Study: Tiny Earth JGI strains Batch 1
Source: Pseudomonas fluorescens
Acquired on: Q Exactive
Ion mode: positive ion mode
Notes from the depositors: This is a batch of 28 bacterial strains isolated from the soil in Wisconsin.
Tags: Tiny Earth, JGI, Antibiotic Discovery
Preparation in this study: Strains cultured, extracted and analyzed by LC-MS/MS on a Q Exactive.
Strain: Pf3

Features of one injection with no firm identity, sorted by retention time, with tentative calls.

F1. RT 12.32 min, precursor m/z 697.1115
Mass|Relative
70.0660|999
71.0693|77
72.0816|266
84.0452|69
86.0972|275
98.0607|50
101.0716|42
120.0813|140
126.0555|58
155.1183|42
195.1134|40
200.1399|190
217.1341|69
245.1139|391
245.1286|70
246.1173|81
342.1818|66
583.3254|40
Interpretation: By mass alone: 126.0555 C6H8NO2+, 120.0813 C8H10N+, 98.0607 C5H8NO+, 86.0972 C5H12N+, 84.0452 C4H6NO+. Commonly read as 86.0972 (leucine or isoleucine immonium), though other structures fit. No formula scored well. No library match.

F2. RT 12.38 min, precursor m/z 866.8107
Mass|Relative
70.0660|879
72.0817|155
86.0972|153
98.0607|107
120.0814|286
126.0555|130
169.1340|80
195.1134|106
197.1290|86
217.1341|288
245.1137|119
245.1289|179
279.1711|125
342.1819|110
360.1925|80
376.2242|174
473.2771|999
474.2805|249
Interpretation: By mass alone: 169.1340 C9H17N2O+, 126.0555 C6H8NO2+, 120.0814 C8H10N+, 98.0607 C5H8NO+, 86.0972 C5H12N+. Commonly read as 120.0814 (phenylalanine immonium), 86.0972 (leucine or isoleucine immonium), though other structures fit. No formula scored well. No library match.

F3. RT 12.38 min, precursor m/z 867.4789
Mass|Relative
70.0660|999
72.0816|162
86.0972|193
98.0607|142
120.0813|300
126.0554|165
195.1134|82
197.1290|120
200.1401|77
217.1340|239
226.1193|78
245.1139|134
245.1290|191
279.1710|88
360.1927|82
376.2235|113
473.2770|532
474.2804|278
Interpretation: By mass alone: 126.0554 C6H8NO2+, 120.0813 C8H10N+, 98.0607 C5H8NO+, 86.0972 C5H12N+. Commonly read as 120.0813 (phenylalanine immonium), 86.0972 (leucine or isoleucine immonium), though other structures fit. No formula scored well. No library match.

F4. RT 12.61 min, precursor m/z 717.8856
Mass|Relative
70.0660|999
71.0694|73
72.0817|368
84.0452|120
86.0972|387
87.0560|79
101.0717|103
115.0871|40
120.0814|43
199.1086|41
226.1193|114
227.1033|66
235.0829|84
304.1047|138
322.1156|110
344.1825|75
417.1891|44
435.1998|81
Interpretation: By mass alone: 101.0717 C4H9N2O+, 87.0560 C3H7N2O+, 86.0972 C5H12N+, 84.0452 C4H6NO+. Commonly read as 86.0972 (leucine or isoleucine immonium), though other structures fit. No formula scored well. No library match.

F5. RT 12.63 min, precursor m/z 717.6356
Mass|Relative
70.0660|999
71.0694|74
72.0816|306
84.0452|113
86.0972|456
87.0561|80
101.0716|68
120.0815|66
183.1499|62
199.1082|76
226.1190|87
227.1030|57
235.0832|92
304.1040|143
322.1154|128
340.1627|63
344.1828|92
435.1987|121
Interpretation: By mass alone: 120.0815 C8H10N+, 101.0716 C4H9N2O+, 87.0561 C3H7N2O+, 86.0972 C5H12N+, 84.0452 C4H6NO+. Commonly read as 86.0972 (leucine or isoleucine immonium), though other structures fit. No formula scored well. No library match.

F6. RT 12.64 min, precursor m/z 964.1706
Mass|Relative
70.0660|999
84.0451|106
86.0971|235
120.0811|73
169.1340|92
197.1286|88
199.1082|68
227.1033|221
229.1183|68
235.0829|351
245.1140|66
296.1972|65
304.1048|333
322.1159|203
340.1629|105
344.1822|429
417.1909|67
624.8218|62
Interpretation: By mass alone: 169.1340 C9H17N2O+, 120.0811 C8H10N+, 86.0971 C5H12N+, 84.0451 C4H6NO+. Commonly read as 86.0971 (leucine or isoleucine immonium), though other structures fit. No formula scored well. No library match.

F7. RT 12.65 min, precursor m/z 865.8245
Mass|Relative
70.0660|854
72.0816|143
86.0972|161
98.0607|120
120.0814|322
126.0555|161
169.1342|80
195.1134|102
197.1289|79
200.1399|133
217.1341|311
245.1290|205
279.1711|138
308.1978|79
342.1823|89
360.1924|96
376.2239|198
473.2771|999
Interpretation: By mass alone: 169.1342 C9H17N2O+, 126.0555 C6H8NO2+, 120.0814 C8H10N+, 98.0607 C5H8NO+, 86.0972 C5H12N+. Commonly read as 120.0814 (phenylalanine immonium), 86.0972 (leucine or isoleucine immonium), though other structures fit. No formula scored well. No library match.

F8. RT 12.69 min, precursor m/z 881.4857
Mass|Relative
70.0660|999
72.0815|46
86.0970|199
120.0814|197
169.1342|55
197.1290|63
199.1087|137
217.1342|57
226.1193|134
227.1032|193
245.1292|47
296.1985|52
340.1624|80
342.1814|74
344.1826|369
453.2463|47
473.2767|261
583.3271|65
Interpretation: By mass alone: 169.1342 C9H17N2O+, 120.0814 C8H10N+, 86.0970 C5H12N+. Commonly read as 120.0814 (phenylalanine immonium), 86.0970 (leucine or isoleucine immonium), though other structures fit. No formula scored well. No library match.
